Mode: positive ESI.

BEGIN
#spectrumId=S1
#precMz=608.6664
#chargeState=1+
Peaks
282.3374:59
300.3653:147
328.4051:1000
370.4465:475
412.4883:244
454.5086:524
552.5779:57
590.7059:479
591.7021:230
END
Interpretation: The ion is C41H86NO+. This scan alone may not settle the call. It comes off at 74.6 min.

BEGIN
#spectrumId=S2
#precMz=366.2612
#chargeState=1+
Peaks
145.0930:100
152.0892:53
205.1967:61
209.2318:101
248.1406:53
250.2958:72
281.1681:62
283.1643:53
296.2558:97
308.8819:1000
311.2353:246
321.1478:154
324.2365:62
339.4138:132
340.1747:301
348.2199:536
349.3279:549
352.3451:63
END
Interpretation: Tentative composition C21H36NO4+. This scan alone may not settle the call. Some main peaks are unassigned, so the spectrum may be mixed. It comes off at 74.9 min.

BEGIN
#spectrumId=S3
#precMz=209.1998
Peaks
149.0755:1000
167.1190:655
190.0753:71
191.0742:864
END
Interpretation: The ion is C13H25N2+. This scan alone may not settle the call. Some main peaks are unassigned, so the spectrum may be mixed. It comes off at 75.4 min.

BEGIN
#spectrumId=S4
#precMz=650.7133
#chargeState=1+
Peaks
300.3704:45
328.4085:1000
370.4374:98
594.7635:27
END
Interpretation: The ion is C44H92NO+. This scan alone may not settle the call. Some main peaks are unassigned, so the spectrum may be mixed. It comes off at 75.4 min.

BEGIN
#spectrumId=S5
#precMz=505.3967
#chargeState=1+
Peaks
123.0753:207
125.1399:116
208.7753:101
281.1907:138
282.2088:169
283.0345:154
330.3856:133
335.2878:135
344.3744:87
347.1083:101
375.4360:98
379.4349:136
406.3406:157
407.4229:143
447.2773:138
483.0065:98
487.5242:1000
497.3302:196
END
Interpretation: Tentative composition C30H53N2O4+. This scan alone may not settle the call. It comes off at 75.7 min.

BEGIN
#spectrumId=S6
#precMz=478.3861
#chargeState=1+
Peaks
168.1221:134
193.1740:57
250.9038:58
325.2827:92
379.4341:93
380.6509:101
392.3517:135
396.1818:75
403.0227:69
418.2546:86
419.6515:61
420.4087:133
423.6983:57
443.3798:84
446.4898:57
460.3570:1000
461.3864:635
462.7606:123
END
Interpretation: Tentative composition C29H52NO4+. It comes off at 75.7 min.

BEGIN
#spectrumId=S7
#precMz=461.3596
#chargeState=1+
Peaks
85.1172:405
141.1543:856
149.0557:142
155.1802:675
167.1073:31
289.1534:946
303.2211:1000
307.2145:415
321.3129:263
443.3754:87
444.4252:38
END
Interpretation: The ion is C29H49O4+. This scan alone may not settle the call. Some main peaks are unassigned, so the spectrum may be mixed. It comes off at 75.8 min.

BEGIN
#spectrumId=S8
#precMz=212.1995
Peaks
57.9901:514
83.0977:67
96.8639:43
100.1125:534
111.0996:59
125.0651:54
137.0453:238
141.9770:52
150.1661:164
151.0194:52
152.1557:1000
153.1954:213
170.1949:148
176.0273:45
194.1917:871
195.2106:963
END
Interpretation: Likely formula C13H25NO ([M+H]+, ion C13H26NO+). It comes off at 76.2 min.

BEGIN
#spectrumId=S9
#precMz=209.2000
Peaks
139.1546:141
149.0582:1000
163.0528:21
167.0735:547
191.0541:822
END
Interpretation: The ion is C13H25N2+. This scan alone may not settle the call. Some main peaks are unassigned, so the spectrum may be mixed. It comes off at 76.4 min.

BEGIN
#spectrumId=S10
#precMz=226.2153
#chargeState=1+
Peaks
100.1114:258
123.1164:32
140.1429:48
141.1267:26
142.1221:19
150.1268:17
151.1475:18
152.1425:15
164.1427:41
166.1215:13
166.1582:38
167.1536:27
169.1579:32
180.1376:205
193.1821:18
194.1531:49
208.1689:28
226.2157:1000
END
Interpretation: Tentative composition C14H28NO+. Estimated probability 0.51. It comes off at 76.7 min.
Fragment ions: 100.1114 C6H14N+ (C8H14O lost); 123.1164 C9H15+ (C5H13NO lost); 140.1429 C9H18N+ (C5H10O lost); 141.1267 C9H17O+ (C5H11N lost); 142.1221 C8H16NO+ (C6H12 lost); 151.1475 C11H19+ (C3H9NO lost); 152.1425 C10H18N+ (C4H10O lost); 164.1427 C11H18N+ (C3H10O lost); 166.1582 C11H20N+ (C3H8O lost); 169.1579 C11H21O+ (C3H7N lost); 226.2157 C14H28NO+ (precursor)

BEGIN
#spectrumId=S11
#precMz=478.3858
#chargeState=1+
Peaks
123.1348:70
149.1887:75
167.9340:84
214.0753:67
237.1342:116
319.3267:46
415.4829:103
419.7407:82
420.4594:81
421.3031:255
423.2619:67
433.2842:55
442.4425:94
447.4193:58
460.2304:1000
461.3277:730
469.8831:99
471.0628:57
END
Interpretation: Tentative composition C29H52NO4+. This scan alone may not settle the call. Some main peaks are unassigned, so the spectrum may be mixed. It comes off at 76.8 min.

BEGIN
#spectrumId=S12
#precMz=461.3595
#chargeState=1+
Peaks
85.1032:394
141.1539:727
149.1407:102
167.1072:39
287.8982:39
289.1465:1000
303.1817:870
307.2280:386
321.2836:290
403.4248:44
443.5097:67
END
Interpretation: Tentative composition C29H49O4+. This ion alone may not settle the call. Some main peaks are unassigned, so the spectrum may be mixed. It comes off at 76.9 min.

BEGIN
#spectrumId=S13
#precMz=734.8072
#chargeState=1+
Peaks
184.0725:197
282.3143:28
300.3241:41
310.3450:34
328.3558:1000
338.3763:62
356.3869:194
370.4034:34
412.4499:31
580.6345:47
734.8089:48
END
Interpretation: Candidate ion formulas, none certain: C50H104NO+ (score 0.84, explains 84%). If right, neutral C50H100O, [M+NH4]+. Assuming C50H104NO+: main product ions: 580.6345 C39H82NO+, 356.3869 C23H50NO+, 338.3763 C23H48N+, 328.3558 C21H46NO+, 300.3241 C19H42NO+. It comes off at 77.0 min.

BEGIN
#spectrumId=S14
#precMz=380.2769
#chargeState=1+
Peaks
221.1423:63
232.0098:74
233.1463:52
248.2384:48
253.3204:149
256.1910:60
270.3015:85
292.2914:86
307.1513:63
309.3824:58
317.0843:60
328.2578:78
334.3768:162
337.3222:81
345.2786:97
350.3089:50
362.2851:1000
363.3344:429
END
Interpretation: Tentative composition C22H38NO4+. Some main peaks are unassigned, so the spectrum may be mixed. It comes off at 77.0 min.

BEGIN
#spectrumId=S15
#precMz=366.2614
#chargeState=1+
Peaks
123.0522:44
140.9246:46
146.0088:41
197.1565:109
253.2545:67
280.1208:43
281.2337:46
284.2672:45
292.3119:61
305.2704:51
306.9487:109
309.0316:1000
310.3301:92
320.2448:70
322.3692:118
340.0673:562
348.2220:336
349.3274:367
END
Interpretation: Tentative composition C21H36NO4+. This scan alone may not settle the call. Some main peaks are unassigned, so the spectrum may be mixed. It comes off at 77.2 min.

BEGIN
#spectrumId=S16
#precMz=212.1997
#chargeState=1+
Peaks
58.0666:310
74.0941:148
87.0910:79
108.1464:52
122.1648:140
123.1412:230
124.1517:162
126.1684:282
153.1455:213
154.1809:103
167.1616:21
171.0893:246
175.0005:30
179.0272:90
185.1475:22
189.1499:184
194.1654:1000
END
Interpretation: Tentative composition C13H26NO+. Some main peaks are unassigned, so the spectrum may be mixed. It comes off at 77.3 min.

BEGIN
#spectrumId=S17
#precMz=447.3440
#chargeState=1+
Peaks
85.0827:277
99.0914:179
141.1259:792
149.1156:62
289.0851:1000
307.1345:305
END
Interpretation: Tentative composition C28H47O4+. Some main peaks are unassigned, so the spectrum may be mixed. It comes off at 77.5 min.

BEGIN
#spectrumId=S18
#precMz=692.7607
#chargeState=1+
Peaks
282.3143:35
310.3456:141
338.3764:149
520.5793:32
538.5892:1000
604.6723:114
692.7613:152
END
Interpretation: Reads as inorganic or metal-containing ion. This scan alone may not settle the call. Estimated probability 0.78. It comes off at 77.7 min.

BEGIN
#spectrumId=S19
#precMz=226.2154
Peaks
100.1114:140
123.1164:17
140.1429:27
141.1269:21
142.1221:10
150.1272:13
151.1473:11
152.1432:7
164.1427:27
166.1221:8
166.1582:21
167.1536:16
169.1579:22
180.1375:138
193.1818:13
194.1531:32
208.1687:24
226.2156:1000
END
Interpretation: Tentative composition C14H28NO+. Estimated probability 0.51. It comes off at 77.7 min.
Fragment ions: 100.1114 C6H14N+ (C8H14O lost); 123.1164 C9H15+ (C5H13NO lost); 140.1429 C9H18N+ (C5H10O lost); 141.1269 C9H17O+ (C5H11N lost); 142.1221 C8H16NO+ (C6H12 lost); 151.1473 C11H19+ (C3H9NO lost); 152.1432 C10H18N+ (C4H10O lost); 164.1427 C11H18N+ (C3H10O lost); 166.1582 C11H20N+ (C3H8O lost); 169.1579 C11H21O+ (C3H7N lost); 226.2156 C14H28NO+ (precursor)

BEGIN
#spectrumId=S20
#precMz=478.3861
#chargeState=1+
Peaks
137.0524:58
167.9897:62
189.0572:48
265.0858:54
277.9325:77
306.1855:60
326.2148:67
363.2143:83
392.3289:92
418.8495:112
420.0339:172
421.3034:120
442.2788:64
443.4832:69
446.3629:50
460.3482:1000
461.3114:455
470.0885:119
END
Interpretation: Tentative composition C29H52NO4+. Some main peaks are unassigned, so the spectrum may be mixed. It comes off at 77.8 min.

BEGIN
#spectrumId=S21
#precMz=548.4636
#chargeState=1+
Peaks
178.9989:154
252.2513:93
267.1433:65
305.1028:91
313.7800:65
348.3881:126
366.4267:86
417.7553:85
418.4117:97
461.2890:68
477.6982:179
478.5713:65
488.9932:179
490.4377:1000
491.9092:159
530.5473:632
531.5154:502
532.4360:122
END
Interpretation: Tentative composition C34H62NO4+. This scan alone may not settle the call. It comes off at 78.1 min.

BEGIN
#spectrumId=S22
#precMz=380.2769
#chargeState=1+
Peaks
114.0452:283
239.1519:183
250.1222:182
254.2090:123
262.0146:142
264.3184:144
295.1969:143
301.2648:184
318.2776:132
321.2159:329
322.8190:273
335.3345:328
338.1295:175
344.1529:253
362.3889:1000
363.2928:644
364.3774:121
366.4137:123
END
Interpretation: Tentative composition C22H38NO4+. It comes off at 78.1 min.

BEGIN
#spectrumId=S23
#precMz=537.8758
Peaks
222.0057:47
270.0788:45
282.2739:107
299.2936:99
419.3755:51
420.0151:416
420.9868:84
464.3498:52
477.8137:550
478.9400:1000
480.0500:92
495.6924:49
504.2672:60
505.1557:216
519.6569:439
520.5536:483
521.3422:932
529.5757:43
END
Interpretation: Reads as inorganic or metal-containing ion. This scan alone may not settle the call. Estimated probability 0.78. It comes off at 78.2 min.

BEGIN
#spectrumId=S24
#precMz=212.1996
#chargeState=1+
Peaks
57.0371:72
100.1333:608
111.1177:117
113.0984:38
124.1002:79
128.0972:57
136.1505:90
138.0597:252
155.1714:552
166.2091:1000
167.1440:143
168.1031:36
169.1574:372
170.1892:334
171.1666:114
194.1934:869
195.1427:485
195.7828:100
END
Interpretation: Tentative composition C13H26NO+. Some main peaks are unassigned, so the spectrum may be mixed. It comes off at 78.4 min.

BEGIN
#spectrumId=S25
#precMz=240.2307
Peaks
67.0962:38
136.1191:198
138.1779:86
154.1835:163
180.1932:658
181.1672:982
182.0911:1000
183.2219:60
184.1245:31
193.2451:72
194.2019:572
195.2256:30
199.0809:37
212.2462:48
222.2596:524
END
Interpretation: Tentative composition C15H30NO+. This scan alone may not settle the call. Some main peaks are unassigned, so the spectrum may be mixed. It comes off at 78.6 min.

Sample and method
Organism: Homo sapiens
MS platform: LTQ Orbitrap Velos
Sample: treatment: icMERS-CoV infection; time: 12 h; extract: MPLEx chloroform phase (lipids); method: lipidomics, positive mode, HSS T3 column, LTQ Orbitrap Velos; material: primary human microvascular endothelial cells
Dataset: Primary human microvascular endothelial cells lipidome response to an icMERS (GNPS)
Tags: omics, lipidomics, MERS-CoV
